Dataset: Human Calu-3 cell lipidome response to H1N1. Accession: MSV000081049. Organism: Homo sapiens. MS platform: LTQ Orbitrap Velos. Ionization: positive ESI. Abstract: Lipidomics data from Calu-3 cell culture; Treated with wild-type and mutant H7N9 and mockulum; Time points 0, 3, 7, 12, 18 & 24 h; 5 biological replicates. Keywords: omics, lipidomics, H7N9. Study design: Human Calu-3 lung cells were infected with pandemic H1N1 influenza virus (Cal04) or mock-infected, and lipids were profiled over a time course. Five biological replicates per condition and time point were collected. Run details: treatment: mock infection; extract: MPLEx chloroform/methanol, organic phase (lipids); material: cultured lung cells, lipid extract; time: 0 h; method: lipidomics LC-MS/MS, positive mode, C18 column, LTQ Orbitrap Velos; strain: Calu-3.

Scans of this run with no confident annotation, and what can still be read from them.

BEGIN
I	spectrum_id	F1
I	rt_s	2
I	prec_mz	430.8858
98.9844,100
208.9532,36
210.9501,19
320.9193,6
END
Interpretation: Reads as inorganic or metal-containing ion. Confidence 0.80.

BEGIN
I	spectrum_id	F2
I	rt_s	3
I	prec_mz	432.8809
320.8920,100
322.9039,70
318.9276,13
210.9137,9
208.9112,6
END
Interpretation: Reads as inorganic or metal-containing ion. This scan alone may not settle the call. Confidence 0.78.

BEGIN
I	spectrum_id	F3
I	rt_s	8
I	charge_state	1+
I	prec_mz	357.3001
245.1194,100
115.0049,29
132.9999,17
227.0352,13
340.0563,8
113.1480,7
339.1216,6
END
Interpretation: Ion formula C21H41O4+; adduct and structure open. This scan alone may not settle the call. Some main peaks are unassigned, so the spectrum may be mixed.

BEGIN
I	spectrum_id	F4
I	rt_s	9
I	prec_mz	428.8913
98.9843,100
208.9530,58 (C3H8Cl2O4P+)
318.9221,10
359.0282,7
341.0175,4
END
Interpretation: Likely Tris(1,3-dichloro-2-propyl) phosphate, O=P(OC(CCl)CCl)(OC(CCl)CCl)OC(CCl)CCl or a close isomer (C9H15Cl6O4P, [M+H]+). Class: Organic phosphoric acids and derivatives. Confidence 0.77.
Possible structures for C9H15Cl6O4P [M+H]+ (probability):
- Tris(1,3-dichloro-2-propyl) phosphate, O=P(OC(CCl)CCl)(OC(CCl)CCl)OC(CCl)CCl 0.40
- other 0.60

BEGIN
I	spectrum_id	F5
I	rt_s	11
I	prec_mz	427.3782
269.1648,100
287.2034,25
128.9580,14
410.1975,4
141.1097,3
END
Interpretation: Ion formula C26H51O4+; adduct and structure open. This scan alone may not settle the call. Some main peaks are unassigned, so the spectrum may be mixed.

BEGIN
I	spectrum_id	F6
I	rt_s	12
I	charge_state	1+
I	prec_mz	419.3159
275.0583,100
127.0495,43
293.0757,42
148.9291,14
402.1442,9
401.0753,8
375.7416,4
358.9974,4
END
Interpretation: Ion formula probably C26H43O4+. This scan alone may not settle the call. Some main peaks are unassigned, so the spectrum may be mixed.

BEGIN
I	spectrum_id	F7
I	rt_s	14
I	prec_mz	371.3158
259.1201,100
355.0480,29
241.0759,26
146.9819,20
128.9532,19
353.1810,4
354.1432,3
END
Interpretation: Ion formula C22H43O4+; adduct and structure open. This scan alone may not settle the call. Some main peaks are unassigned, so the spectrum may be mixed.

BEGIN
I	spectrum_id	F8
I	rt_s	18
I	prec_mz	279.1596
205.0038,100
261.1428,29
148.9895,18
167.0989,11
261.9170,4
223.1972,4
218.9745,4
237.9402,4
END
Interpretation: Ion formula C16H23O4+; adduct and structure open. This scan alone may not settle the call. Some main peaks are unassigned, so the spectrum may be mixed.
